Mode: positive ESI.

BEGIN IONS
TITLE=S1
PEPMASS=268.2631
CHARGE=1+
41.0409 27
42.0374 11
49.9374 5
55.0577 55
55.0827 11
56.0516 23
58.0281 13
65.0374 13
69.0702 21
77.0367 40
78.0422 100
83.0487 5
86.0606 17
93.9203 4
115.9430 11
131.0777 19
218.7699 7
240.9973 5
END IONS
Composition C17H34NO+; not identified further. Another ion of the same compound would help confirm this. Some main peaks are unassigned, so the spectrum may be mixed. Retention time: 1.0 min.

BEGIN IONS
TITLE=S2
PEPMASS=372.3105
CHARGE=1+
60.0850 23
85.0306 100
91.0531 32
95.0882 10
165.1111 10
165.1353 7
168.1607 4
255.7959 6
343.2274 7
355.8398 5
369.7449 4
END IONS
Composition C21H42NO4+; not identified further. Some main peaks are unassigned, so the spectrum may be mixed. Retention time: 1.0 min.

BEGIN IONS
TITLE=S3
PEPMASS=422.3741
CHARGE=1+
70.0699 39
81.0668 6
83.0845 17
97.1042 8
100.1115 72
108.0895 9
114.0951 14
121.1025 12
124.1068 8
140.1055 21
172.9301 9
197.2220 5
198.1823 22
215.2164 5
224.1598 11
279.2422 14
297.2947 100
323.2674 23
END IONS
Composition C25H48N3O2+; not identified further. A better scan would help confirm this. Some main peaks are unassigned, so the spectrum may be mixed. Retention time: 1.1 min.

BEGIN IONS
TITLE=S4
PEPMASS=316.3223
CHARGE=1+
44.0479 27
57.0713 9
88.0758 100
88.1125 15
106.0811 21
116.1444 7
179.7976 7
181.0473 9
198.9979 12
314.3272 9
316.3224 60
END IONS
Small ions: 88.1125 C5H14N+, 88.0758 C4H10NO+. Formula candidates: C19H42NO2+ (34% of fragment height). Retention time: 1.1 min.

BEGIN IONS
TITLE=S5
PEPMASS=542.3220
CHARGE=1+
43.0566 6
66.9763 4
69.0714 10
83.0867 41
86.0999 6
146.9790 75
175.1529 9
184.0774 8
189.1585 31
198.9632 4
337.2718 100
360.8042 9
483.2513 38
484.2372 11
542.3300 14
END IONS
Assigned ions: 483.2513 C25H40O7P+, 337.2718 C21H37O3+. Ion formula probably C28H49NO7P+. Retention time: 1.1 min.

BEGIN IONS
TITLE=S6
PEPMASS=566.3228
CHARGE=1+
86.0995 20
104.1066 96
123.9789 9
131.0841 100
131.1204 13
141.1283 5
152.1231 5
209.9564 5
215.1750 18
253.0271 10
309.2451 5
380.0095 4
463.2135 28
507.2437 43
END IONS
Composition C28H50NNaO7P+; not identified further. Another ion of the same compound would help confirm this. Retention time: 1.2 min.

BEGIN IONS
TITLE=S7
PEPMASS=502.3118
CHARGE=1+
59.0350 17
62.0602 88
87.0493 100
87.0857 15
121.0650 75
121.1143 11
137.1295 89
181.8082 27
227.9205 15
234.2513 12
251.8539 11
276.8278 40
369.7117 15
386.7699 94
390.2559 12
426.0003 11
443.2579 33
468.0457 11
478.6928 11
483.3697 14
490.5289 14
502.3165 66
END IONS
Small ions: 121.0650 C8H9O+, 62.0602 C2H8NO+. Retention time: 1.2 min.

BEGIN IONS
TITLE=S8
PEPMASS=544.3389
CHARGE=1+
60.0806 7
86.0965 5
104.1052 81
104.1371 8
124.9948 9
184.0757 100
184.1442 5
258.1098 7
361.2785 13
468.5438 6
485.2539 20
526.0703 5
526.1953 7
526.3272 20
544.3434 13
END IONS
Neutral losses: H2O to 526.3272. Small ions: 60.0806 C3H10N+. Retention time: 1.2 min.

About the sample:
Organism: Mus musculus
Preparation in this study: Plasma lipidomics by CSH column LC-QTOF (Agilent 6530B), positive mode, MS/MS of pooled samples.
Strain: NOD
Material: plasma
Health: diabetic
Method: CSH lipidomics, positive mode, MS/MS, Agilent 6530B QTOF
Data set: Metabolomics Workbench ST000075 - GNPS - Combined Metabolomics and Lipidomics of Type 1 Diabetes (QTOF)
